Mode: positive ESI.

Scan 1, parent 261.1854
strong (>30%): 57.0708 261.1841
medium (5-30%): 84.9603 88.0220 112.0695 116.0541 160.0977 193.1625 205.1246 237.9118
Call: Ion formula probably C17H25O2+. This spectrum alone may not be enough to confirm it. Retention time: 0.2 min.

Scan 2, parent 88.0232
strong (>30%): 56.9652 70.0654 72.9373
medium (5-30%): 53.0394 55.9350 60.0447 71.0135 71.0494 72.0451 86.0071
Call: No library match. No formula scored well. Retention time: 2.6 min.

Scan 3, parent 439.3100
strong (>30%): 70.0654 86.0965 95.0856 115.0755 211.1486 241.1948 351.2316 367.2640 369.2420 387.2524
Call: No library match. No formula scored well. Low-mass fragments fit 95.0856 C7H11+, 86.0965 C5H12N+, 70.0654 C4H8N+. Retention time: 3.6 min.

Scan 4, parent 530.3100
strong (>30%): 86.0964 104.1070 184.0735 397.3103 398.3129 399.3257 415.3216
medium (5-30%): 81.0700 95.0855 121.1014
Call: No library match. No formula scored well. Low-mass fragments fit 121.1014 C9H13+, 104.1070 C5H14NO+, 95.0855 C7H11+, 86.0964 C5H12N+, 81.0700 C6H9+. Retention time: 5.1 min.

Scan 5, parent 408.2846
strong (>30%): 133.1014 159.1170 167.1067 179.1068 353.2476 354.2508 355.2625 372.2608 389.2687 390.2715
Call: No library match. No formula scored well. Low-mass fragments fit 159.1170 C12H15+, 133.1014 C10H13+. Retention time: 3.3 min.

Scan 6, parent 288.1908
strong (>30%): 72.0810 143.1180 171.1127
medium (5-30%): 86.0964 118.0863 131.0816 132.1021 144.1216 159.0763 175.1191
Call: Tentatively Ala-Val-Val, CC(N)C(=O)NC(C(=O)NC(C(=O)O)C(C)C)C(C)C or a related isomer (C13H25N3O4, [M+H]+). (p = 0.61). Retention time: 1.0 min.
Peaks:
  171.1127 = C8H15N2O2+
  159.0763 = C6H11N2O3+
  143.1180 = C7H15N2O+
  132.1021 = C6H14NO2+
  131.0816 = C5H11N2O2+
  118.0863 = C5H12NO2+
  86.0964 = C5H12N+
  72.0810 = C4H10N+
Ranked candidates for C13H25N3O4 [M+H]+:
  61% Ala-Val-Val, CC(N)C(=O)NC(C(=O)NC(C(=O)O)C(C)C)C(C)C
  39% not listed

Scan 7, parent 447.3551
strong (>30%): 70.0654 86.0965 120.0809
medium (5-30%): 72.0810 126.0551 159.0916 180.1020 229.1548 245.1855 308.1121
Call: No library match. Ranked ion formulas (unconfirmed): C27H47N2O3+ (score 0.15, explains 95%). Low-mass fragments fit 159.0916 C10H11N2+, 120.0809 C8H10N+, 86.0965 C5H12N+, 72.0810 C4H10N+, 70.0654 C4H8N+. Retention time: 2.8 min.

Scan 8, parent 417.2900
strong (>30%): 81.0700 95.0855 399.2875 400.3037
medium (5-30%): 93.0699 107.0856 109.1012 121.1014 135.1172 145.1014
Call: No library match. No formula scored well. Low-mass fragments fit 145.1014 C11H13+, 135.1172 C10H15+, 121.1014 C9H13+, 109.1012 C8H13+, 107.0856 C8H11+, 95.0855 C7H11+, 93.0699 C7H9+, 81.0700 C6H9+. Retention time: 4.5 min.

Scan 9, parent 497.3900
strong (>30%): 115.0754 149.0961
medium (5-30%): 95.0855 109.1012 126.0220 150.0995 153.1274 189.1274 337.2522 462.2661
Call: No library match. No formula scored well. Low-mass fragments fit 109.1012 C8H13+, 95.0855 C7H11+. Retention time: 4.8 min.

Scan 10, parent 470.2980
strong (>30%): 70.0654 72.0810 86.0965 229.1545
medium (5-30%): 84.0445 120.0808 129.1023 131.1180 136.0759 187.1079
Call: Tentatively CCC(C)C(NC(=O)C1CCCN1C(=O)C(CCC(N)=O)NC(=O)C(N)CC(C)C)C(=O)O or a related isomer (C22H39N5O6, [M+H]+). (p = 0.52). Retention time: 2.2 min.
Peaks:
  229.1545 = C11H21N2O3+
  187.1079 = C8H15N2O3+
  136.0759 = C8H10NO+
  131.1180 = C6H15N2O+
  129.1023 = C6H13N2O+
  120.0808 = C8H10N+
  86.0965 = C5H12N+
  84.0445 = C4H6NO+
  72.0810 = C4H10N+
  70.0654 = C4H8N+

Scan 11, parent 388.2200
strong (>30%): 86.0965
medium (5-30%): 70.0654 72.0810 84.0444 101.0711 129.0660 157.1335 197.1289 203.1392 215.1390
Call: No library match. No formula scored well. Low-mass fragments fit 101.0711 C4H9N2O+, 86.0965 C5H12N+, 84.0444 C4H6NO+, 72.0810 C4H10N+, 70.0654 C4H8N+. Retention time: 0.8 min.

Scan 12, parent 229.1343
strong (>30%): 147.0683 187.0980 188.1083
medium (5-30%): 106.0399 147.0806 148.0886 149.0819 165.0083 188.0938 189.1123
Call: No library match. Ranked ion formulas (unconfirmed): C14H17N2O+ (score 0.57, explains 66%). The first would be C14H16N2O as [M+H]+. If C14H17N2O+: peaks explained: 188.1083 C12H14NO+, 147.0806 C10H11O+. Retention time: 6.8 min.

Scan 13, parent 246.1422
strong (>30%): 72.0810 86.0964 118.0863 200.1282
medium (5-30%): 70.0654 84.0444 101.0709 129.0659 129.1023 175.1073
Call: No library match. No formula scored well. Low-mass fragments fit 118.0863 C5H12NO2+, 86.0964 C5H12N+, 72.0810 C4H10N+. Retention time: 0.5 min.

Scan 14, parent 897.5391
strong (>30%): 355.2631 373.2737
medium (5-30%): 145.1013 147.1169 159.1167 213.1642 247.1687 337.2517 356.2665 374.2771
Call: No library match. No formula scored well. Low-mass fragments fit 159.1167 C12H15+, 147.1169 C11H15+, 145.1013 C11H13+. Retention time: 3.7 min.

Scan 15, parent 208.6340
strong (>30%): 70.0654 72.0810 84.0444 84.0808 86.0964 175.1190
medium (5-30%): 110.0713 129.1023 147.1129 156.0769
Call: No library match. No formula scored well. Retention time: 1.0 min.

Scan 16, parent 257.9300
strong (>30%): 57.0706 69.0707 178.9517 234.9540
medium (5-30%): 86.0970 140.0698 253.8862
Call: Reads as inorganic or metal-containing ion. (p = 0.80). Retention time: 8.6 min.

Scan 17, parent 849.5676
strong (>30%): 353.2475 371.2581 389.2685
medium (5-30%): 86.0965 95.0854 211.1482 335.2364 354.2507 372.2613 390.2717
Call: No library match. No formula scored well. Low-mass fragments fit 95.0854 C7H11+, 86.0965 C5H12N+. Retention time: 3.4 min.

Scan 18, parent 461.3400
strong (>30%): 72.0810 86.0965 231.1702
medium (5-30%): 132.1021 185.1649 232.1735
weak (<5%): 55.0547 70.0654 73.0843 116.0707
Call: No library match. Ranked ion formulas (unconfirmed): C24H49N2O4S+ (score 0.23, explains 88%). Low-mass fragments fit 86.0965 C5H12N+, 72.0810 C4H10N+. Retention time: 1.0 min.

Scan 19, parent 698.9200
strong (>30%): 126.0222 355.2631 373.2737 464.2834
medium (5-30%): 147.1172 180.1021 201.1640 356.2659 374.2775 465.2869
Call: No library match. No formula scored well. Low-mass fragments fit 147.1172 C11H15+. Retention time: 4.4 min.

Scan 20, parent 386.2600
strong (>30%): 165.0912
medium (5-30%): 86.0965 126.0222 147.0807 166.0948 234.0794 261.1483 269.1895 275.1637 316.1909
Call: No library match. No formula scored well. Low-mass fragments fit 86.0965 C5H12N+. Retention time: 3.0 min.

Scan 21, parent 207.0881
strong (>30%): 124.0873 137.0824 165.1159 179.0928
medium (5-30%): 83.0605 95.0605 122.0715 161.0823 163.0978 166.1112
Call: Ion formula probably C9H11N4O2+. This spectrum alone may not be enough to confirm it. (p = 0.61). Retention time: 6.8 min.
Peaks:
  179.0928 = C8H11N4O+ (loss of CO)
  163.0978 = C8H11N4+ (loss of CO2)
  161.0823 = C8H9N4+ (loss of CH2O2)
  137.0824 = C6H9N4+ (loss of C3H2O2)
  124.0873 = C6H10N3+ (loss of C3HNO2)
  122.0715 = C6H8N3+ (loss of C3H3NO2)
  95.0605 = C5H7N2+
  83.0605 = C4H7N2+

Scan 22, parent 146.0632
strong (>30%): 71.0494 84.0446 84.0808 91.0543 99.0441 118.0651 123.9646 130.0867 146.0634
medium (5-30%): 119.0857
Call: Ion formula probably C6H12NOS+. Retention time: 3.1 min.

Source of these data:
Organism or sample type: Mus musculus
Instrument: Q Exactive
Time: age 16 weeks
Medium: high-fat diet
Treatment: intermittent hypoxia and hypercapnia
Material: feces
Genotype: Ldlr knockout
Method: RPLC positive mode Q Exactive
Health: obstructive sleep apnea model
Study: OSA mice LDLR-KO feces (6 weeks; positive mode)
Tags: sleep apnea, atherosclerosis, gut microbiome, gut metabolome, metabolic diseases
